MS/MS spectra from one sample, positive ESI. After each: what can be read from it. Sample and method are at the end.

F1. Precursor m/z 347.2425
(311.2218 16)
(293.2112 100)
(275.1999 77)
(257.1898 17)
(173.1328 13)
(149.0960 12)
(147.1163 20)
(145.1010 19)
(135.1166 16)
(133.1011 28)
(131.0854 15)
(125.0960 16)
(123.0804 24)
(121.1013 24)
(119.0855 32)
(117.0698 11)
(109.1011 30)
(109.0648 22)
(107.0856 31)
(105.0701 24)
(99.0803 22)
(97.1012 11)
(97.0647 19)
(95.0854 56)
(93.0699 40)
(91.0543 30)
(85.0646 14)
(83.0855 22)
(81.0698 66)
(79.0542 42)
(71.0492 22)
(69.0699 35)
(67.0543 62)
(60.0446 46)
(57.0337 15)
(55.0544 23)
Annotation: C18H35O6+; most likely C18H34O6 as [M+H]+. No structure assigned. Class: Fatty Acyls. Retention time: 318 s.
Possible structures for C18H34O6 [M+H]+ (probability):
Phloionic acid, O=C(O)CCCCCCCC(O)C(O)CCCCCCCC(=O)O 30%
13-(2,3-dihydroxycyclopentyl)-6,7-dihydroxytridecanoic acid, O=C(O)CCCCC(O)C(O)CCCCCCC1CCC(O)C1O 4%
none of these 66%
Peaks:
55.0544: C4H7+
57.0337: C3H5O+
67.0543: C5H7+
69.0699: C5H9+
71.0492: C4H7O+
79.0542: C6H7+
81.0698: C6H9+
83.0855: C6H11+
85.0646: C5H9O+
91.0543: C7H7+
93.0699: C7H9+
95.0854: C7H11+
97.0647: C6H9O+
97.1012: C7H13+
99.0803: C6H11O+
105.0701: C8H9+
107.0856: C8H11+
109.0648: C7H9O+
109.1011: C8H13+
117.0698: C9H9+
119.0855: C9H11+
121.1013: C9H13+
123.0804: C8H11O+
125.0960: C8H13O+
131.0854: C10H11+
133.1011: C10H13+
135.1166: C10H15+
145.1010: C11H13+
147.1163: C11H15+
149.0960: C10H13O+
173.1328: C13H17+
257.1898: C18H25O+
275.1999: C18H27O2+
293.2112: C18H29O3+
311.2218: C18H31O4+

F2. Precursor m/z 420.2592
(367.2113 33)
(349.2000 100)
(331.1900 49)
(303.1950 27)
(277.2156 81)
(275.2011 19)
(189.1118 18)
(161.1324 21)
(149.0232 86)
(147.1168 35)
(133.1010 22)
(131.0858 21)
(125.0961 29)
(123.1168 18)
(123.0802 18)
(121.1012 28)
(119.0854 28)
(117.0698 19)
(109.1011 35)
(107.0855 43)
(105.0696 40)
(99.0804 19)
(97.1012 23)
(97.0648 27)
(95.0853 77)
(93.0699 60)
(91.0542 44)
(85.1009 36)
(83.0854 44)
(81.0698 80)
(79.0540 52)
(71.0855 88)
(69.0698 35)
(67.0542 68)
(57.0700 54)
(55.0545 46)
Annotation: Tentative composition C20H38NO8+. Retention time: 319 s.
Peaks:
55.0545: C4H7+
57.0700: C4H9+
67.0542: C5H7+
69.0698: C5H9+
71.0855: C5H11+
79.0540: C6H7+
81.0698: C6H9+
83.0854: C6H11+
85.1009: C6H13+
91.0542: C7H7+
93.0699: C7H9+
95.0853: C7H11+
97.0648: C6H9O+
97.1012: C7H13+
99.0804: C6H11O+
105.0696: C8H9+
107.0855: C8H11+
109.1011: C8H13+
117.0698: C9H9+
119.0854: C9H11+
121.1012: C9H13+
123.0802: C8H11O+
123.1168: C9H15+
125.0961: C8H13O+
131.0858: C10H11+
133.1010: C10H13+
147.1168: C11H15+
149.0232: C8H5O3+
161.1324: C12H17+
189.1118: C9H17O4+
275.2011: C18H27O2+
277.2156: C18H29O2+
303.1950: C19H27O3+
331.1900: C20H27O4+
349.2000: C20H29O5+
367.2113: C20H31O6+

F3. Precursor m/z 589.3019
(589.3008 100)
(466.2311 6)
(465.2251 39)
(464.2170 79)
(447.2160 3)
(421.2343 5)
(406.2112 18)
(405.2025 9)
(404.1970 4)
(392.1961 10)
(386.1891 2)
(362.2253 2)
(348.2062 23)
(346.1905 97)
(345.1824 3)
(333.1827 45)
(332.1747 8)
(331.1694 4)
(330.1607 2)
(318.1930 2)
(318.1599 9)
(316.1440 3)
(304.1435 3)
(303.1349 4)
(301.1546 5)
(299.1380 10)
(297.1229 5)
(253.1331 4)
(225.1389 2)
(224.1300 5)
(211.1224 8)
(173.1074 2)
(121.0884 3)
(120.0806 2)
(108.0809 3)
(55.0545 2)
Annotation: C33H41N4O6+; most likely C33H40N4O6 as [M+H]+. No structure assigned. Class: Tetrapyrroles and derivatives. Retention time: 319 s.
Possible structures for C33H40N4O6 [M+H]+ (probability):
CC=C1C(=CC2=NC(=Cc3[nH]c(CC4NC(=O)C(CC)=C4C)c(C)c3CCC(=O)O)C(CCC(=O)O)=C2C)NC(=O)C1C (in silico) 10%
none of these 90%
Peaks:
211.1224: C14H15N2+
297.1229: C17H17N2O3+
299.1380: C17H19N2O3+
301.1546: C17H21N2O3+
318.1599: C20H20N3O+
331.1694: C23H23O2+
332.1747: C21H22N3O+
333.1827: C21H23N3O+•
346.1905: C22H24N3O+
348.2062: C22H26N3O+
392.1961: C23H26N3O3+
405.2025: C21H29N2O6+
406.2112: C24H28N3O3+
421.2343: C22H33N2O6+
464.2170: C26H30N3O5+
589.3008: precursor

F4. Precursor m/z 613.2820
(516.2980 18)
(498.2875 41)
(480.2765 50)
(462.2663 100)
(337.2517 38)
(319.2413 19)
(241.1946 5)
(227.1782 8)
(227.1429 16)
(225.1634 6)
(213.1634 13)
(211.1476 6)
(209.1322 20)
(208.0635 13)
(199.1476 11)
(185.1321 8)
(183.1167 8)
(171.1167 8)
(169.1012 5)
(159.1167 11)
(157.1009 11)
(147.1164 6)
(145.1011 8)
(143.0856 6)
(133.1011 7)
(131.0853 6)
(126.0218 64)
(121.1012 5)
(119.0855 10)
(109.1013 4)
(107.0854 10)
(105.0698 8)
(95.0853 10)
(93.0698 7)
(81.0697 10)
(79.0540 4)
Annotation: The ion is C26H49N2O10S2+. Class: Steroids and steroid derivatives. Retention time: 320 s.
Peaks:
79.0540: C6H7+
81.0697: C6H9+
93.0698: C7H9+
95.0853: C7H11+
105.0698: C8H9+
107.0854: C8H11+
109.1013: C8H13+
119.0855: C9H11+
121.1012: C9H13+
126.0218: C2H8NO3S+
131.0853: C10H11+
133.1011: C10H13+
143.0856: C11H11+
145.1011: C11H13+
147.1164: C11H15+
157.1009: C12H13+
159.1167: C12H15+
169.1012: C13H13+
171.1167: C13H15+
183.1167: C14H15+
185.1321: C14H17+
199.1476: C15H19+
208.0635: C7H14NO4S+
211.1476: C16H19+
213.1634: C16H21+
225.1634: C17H21+
227.1429: C16H19O+
227.1782: C17H23+
241.1946: C18H25+
516.2980: C26H46NO7S+

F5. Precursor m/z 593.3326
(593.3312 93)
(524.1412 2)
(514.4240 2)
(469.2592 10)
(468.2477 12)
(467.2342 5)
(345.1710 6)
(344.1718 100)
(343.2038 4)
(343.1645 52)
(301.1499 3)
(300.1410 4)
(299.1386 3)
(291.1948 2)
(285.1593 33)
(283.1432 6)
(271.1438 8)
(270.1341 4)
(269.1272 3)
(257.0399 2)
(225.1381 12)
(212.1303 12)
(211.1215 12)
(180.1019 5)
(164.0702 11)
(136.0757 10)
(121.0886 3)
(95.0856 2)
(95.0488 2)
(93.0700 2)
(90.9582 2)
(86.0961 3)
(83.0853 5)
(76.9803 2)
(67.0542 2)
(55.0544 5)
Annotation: C33H45N4O6+; most likely C33H44N4O6 as [M+H]+. No structure assigned. Class: Tetrapyrroles and derivatives. Retention time: 320 s.
Possible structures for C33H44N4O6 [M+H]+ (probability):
CCC1=C(C)C(CC2=NC(=Cc3[nH]c(CC4NC(=O)C(C)C4CC)c(C)c3CCC(=O)O)C(CCC(=O)O)=C2C)NC1=O (in silico) 17%
none of these 83%
Peaks:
55.0544: C4H7+
83.0853: C6H11+
136.0757: C8H10NO+
164.0702: C9H10NO2+
180.1019: C10H14NO2+
212.1303: C14H16N2+•
225.1381: C15H17N2+
270.1341: C13H20NO5+
271.1438: C16H19N2O2+
283.1432: C17H19N2O2+
285.1593: C17H21N2O2+
343.1645: C19H23N2O4+
344.1718: C19H24N2O4+•
467.2342: C30H31N2O3+
468.2477: C26H34N3O5+
469.2592: C28H37O6+
593.3312: precursor

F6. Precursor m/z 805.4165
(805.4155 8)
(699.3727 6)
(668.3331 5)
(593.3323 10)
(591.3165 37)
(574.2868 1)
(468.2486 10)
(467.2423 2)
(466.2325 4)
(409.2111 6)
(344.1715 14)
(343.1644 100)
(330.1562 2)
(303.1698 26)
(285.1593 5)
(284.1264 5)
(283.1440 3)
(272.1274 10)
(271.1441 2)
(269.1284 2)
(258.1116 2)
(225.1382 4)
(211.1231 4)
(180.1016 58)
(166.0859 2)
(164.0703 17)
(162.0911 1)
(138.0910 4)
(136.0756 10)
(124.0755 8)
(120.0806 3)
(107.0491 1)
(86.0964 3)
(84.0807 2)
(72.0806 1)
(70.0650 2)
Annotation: Fragments with one fitting formula: 136.0756 C8H10NO+, 124.0755 C7H10NO+. No formula scored well. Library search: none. Retention time: 320 s.

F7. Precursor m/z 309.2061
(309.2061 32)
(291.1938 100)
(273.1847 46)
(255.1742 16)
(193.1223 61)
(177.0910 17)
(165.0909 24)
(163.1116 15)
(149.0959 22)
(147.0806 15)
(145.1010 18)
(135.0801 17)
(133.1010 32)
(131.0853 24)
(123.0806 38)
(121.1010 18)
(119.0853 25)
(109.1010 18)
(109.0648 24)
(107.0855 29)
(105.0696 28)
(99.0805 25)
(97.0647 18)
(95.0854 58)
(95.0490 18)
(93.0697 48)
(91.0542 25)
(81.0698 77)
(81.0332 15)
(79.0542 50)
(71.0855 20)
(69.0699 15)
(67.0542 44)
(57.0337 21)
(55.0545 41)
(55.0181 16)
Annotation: The ion is C18H29O4+. Retention time: 323 s.
Peaks:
55.0181: C3H3O+
55.0545: C4H7+
57.0337: C3H5O+
67.0542: C5H7+
69.0699: C5H9+
71.0855: C5H11+
79.0542: C6H7+
81.0332: C5H5O+
81.0698: C6H9+
91.0542: C7H7+
93.0697: C7H9+
95.0490: C6H7O+
95.0854: C7H11+
97.0647: C6H9O+
99.0805: C6H11O+
105.0696: C8H9+
107.0855: C8H11+
109.0648: C7H9O+
109.1010: C8H13+
119.0853: C9H11+
121.1010: C9H13+
123.0806: C8H11O+
131.0853: C10H11+
133.1010: C10H13+
135.0801: C9H11O+
145.1010: C11H13+
147.0806: C10H11O+
149.0959: C10H13O+
163.1116: C11H15O+
165.0909: C10H13O2+
177.0910: C11H13O2+
193.1223: C12H17O2+
255.1742: C18H23O+
273.1847: C18H25O2+
309.2061: precursor

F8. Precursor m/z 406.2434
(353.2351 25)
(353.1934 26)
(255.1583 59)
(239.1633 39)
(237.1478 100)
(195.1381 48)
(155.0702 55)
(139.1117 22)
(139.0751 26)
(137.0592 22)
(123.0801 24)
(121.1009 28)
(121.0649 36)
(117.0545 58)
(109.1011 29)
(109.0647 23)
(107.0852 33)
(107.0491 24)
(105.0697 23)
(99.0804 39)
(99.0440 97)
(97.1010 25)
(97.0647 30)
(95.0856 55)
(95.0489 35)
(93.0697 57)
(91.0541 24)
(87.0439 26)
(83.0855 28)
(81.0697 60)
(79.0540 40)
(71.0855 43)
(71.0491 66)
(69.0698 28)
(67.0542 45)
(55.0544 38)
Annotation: C19H36NO8+; most likely C19H32O8 as [M+NH4]+. No structure assigned. Retention time: 323 s.
Peaks:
55.0544: C4H7+
67.0542: C5H7+
69.0698: C5H9+
71.0491: C4H7O+
71.0855: C5H11+
79.0540: C6H7+
81.0697: C6H9+
83.0855: C6H11+
87.0439: C4H7O2+
91.0541: C7H7+
93.0697: C7H9+
95.0489: C6H7O+
95.0856: C7H11+
97.0647: C6H9O+
97.1010: C7H13+
99.0440: C5H7O2+
99.0804: C6H11O+
105.0697: C8H9+
107.0491: C7H7O+
107.0852: C8H11+
109.0647: C7H9O+
109.1011: C8H13+
117.0545: C5H9O3+
121.0649: C8H9O+
121.1009: C9H13+
123.0801: C8H11O+
137.0592: C8H9O2+
139.0751: C8H11O2+
139.1117: C9H15O+
155.0702: C8H11O3+
195.1381: C12H19O2+
239.1633: C14H23O3+
255.1583: C14H23O4+

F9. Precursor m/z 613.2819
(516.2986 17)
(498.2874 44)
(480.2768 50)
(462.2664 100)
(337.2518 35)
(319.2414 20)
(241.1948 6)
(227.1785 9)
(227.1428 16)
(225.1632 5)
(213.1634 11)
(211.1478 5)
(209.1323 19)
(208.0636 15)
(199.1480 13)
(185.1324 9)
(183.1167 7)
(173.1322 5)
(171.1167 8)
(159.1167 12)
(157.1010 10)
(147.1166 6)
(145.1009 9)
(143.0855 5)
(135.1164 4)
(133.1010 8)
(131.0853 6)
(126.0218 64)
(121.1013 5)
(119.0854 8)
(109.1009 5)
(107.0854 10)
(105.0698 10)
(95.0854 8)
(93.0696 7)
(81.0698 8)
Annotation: The ion is C26H49N2O10S2+. Class: Steroids and steroid derivatives. Retention time: 323 s.
Peaks:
81.0698: C6H9+
93.0696: C7H9+
95.0854: C7H11+
105.0698: C8H9+
107.0854: C8H11+
109.1009: C8H13+
119.0854: C9H11+
121.1013: C9H13+
126.0218: C2H8NO3S+
131.0853: C10H11+
133.1010: C10H13+
135.1164: C10H15+
143.0855: C11H11+
145.1009: C11H13+
147.1166: C11H15+
157.1010: C12H13+
159.1167: C12H15+
171.1167: C13H15+
173.1322: C13H17+
183.1167: C14H15+
185.1324: C14H17+
199.1480: C15H19+
208.0636: C7H14NO4S+
211.1478: C16H19+
213.1634: C16H21+
225.1632: C17H21+
227.1428: C16H19O+
227.1785: C17H23+
241.1948: C18H25+
516.2986: C26H46NO7S+

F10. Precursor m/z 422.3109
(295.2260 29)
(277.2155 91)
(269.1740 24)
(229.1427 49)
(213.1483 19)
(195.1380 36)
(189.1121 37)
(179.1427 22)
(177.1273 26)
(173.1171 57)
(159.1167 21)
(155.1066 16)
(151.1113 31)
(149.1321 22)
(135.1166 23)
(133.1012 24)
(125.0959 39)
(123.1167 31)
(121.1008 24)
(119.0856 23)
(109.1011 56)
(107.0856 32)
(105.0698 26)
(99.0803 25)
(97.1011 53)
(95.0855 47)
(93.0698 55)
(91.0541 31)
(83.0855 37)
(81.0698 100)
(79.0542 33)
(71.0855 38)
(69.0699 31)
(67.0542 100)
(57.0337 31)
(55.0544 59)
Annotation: Likely the lipid MG 18:1;O3 (C21H40O7, [M+NH4]+). Retention time: 324 s.
Peaks:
55.0544: C4H7+
57.0337: C3H5O+
67.0542: C5H7+
69.0699: C5H9+
71.0855: C5H11+
79.0542: C6H7+
81.0698: C6H9+
83.0855: C6H11+
91.0541: C7H7+
93.0698: C7H9+
95.0855: C7H11+
97.1011: C7H13+
99.0803: C6H11O+
105.0698: C8H9+
107.0856: C8H11+
109.1011: C8H13+
119.0856: C9H11+
121.1008: C9H13+
123.1167: C9H15+
125.0959: C8H13O+
133.1012: C10H13+
135.1166: C10H15+
149.1321: C11H17+
151.1113: C10H15O+
155.1066: C9H15O2+
159.1167: C12H15+
173.1171: C9H17O3+
177.1273: C12H17O+
179.1427: C12H19O+
189.1121: C9H17O4+
195.1380: C12H19O2+
213.1483: C12H21O3+
229.1427: C12H21O4+
277.2155: C18H29O2+
295.2260: C18H31O3+

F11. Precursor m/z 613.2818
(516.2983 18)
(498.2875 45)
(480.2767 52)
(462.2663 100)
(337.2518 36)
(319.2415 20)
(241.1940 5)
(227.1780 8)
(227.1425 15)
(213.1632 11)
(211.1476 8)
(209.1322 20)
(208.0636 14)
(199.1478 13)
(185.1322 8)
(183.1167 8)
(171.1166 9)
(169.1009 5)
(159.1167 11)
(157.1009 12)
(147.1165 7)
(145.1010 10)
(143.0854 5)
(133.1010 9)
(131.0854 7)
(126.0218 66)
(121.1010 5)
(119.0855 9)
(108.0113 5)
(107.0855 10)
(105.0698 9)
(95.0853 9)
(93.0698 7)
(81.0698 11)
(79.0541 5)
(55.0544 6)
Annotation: The ion is C26H49N2O10S2+. Class: Steroids and steroid derivatives. Retention time: 326 s.
Peaks:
55.0544: C4H7+
79.0541: C6H7+
81.0698: C6H9+
93.0698: C7H9+
95.0853: C7H11+
105.0698: C8H9+
107.0855: C8H11+
108.0113: C2H6NO2S+
119.0855: C9H11+
121.1010: C9H13+
126.0218: C2H8NO3S+
131.0854: C10H11+
133.1010: C10H13+
143.0854: C11H11+
145.1010: C11H13+
147.1165: C11H15+
157.1009: C12H13+
159.1167: C12H15+
169.1009: C13H13+
171.1166: C13H15+
183.1167: C14H15+
185.1322: C14H17+
199.1478: C15H19+
208.0636: C7H14NO4S+
211.1476: C16H19+
213.1632: C16H21+
227.1425: C16H19O+
241.1940: C18H25+
516.2983: C26H46NO7S+

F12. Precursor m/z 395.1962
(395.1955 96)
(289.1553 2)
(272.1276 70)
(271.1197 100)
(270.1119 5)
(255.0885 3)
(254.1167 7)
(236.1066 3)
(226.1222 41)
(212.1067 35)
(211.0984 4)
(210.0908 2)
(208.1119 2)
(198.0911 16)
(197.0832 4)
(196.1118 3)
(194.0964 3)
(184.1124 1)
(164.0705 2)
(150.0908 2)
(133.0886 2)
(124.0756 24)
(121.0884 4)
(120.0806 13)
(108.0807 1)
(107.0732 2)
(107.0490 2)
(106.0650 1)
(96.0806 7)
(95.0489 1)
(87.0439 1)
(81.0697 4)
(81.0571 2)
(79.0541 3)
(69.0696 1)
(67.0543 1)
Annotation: C23H27N2O4+; most likely C23H26N2O4 as [M+H]+. No structure assigned. A better scan would help confirm this. Retention time: 328 s.
Peaks:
96.0806: C6H10N+
120.0806: C8H10N+
124.0756: C7H10NO+
198.0911: C13H12NO+
212.1067: C14H14NO+
226.1222: C15H16NO+
254.1167: C16H16NO2+
270.1119: C16H16NO3+
271.1197: C16H17NO3+•
272.1276: C16H18NO3+
395.1955: precursor

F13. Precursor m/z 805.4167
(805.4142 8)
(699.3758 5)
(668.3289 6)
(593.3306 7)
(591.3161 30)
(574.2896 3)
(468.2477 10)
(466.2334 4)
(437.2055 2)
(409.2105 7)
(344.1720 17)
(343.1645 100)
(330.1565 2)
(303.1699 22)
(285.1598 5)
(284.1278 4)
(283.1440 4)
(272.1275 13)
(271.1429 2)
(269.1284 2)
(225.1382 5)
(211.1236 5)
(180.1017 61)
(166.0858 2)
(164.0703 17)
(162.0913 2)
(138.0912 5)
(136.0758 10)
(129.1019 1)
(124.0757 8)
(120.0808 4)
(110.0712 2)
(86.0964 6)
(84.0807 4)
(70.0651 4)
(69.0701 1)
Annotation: Fragments with one fitting formula: 138.0912 C8H12NO+, 136.0758 C8H10NO+, 124.0757 C7H10NO+, 86.0964 C5H12N+. No formula scored well. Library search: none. Retention time: 328 s.

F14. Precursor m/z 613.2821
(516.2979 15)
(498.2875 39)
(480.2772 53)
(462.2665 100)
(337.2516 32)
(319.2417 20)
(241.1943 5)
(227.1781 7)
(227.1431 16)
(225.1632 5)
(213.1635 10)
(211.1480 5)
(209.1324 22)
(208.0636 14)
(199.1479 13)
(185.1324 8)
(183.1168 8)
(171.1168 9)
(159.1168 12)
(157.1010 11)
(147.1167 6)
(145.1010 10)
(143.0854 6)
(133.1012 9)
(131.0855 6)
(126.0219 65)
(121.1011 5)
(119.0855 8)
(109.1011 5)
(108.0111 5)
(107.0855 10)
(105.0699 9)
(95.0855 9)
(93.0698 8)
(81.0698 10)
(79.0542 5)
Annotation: The ion is C26H49N2O10S2+. Class: Steroids and steroid derivatives. Retention time: 330 s.
Peaks:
79.0542: C6H7+
81.0698: C6H9+
93.0698: C7H9+
95.0855: C7H11+
105.0699: C8H9+
107.0855: C8H11+
108.0111: C2H6NO2S+
109.1011: C8H13+
119.0855: C9H11+
121.1011: C9H13+
126.0219: C2H8NO3S+
131.0855: C10H11+
133.1012: C10H13+
143.0854: C11H11+
145.1010: C11H13+
147.1167: C11H15+
157.1010: C12H13+
159.1168: C12H15+
171.1168: C13H15+
183.1168: C14H15+
185.1324: C14H17+
199.1479: C15H19+
208.0636: C7H14NO4S+
211.1480: C16H19+
213.1635: C16H21+
225.1632: C17H21+
227.1431: C16H19O+
241.1943: C18H25+
516.2979: C26H46NO7S+

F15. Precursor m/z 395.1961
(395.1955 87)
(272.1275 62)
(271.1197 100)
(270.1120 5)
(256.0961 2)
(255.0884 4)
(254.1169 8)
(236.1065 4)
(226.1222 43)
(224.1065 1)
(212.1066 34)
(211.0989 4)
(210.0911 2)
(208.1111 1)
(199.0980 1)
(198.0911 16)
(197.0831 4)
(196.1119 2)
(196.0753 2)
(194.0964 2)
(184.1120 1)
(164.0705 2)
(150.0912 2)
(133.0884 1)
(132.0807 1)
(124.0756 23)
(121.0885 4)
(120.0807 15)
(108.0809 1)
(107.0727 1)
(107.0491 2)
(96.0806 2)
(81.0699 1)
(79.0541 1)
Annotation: C23H27N2O4+; most likely C23H26N2O4 as [M+H]+. No structure assigned. A better scan would help confirm this. Retention time: 332 s.
Peaks:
120.0807: C8H10N+
124.0756: C7H10NO+
198.0911: C13H12NO+
212.1066: C14H14NO+
226.1222: C15H16NO+
254.1169: C16H16NO2+
270.1120: C16H16NO3+
271.1197: C16H17NO3+•
272.1275: C16H18NO3+
395.1955: precursor

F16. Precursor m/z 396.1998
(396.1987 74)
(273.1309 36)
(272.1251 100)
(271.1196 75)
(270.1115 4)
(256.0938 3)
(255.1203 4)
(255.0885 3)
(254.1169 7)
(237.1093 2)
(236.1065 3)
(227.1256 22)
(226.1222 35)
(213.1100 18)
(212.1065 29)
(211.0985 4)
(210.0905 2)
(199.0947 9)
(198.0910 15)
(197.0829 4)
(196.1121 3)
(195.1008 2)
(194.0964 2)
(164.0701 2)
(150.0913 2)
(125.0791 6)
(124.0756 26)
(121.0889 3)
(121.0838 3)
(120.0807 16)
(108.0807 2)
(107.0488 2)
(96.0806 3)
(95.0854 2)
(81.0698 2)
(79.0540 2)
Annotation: Fragments with one fitting formula: 124.0756 C7H10NO+, 120.0807 C8H10N+. No formula scored well. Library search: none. Retention time: 332 s.

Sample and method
Species: Mus musculus
Acquired on: Q Exactive
Dataset: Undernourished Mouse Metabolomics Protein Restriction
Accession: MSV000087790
